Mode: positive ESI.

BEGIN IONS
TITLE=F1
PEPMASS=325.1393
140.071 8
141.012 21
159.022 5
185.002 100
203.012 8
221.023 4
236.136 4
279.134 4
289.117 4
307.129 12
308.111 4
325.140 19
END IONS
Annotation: The ion is C15H21N2O6+. This scan alone may not settle the call. Some main peaks are unassigned, so the spectrum may be mixed. Observed at 163 s.

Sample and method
Source given for the study: environmental samples
Acquired on: Q Exactive
Study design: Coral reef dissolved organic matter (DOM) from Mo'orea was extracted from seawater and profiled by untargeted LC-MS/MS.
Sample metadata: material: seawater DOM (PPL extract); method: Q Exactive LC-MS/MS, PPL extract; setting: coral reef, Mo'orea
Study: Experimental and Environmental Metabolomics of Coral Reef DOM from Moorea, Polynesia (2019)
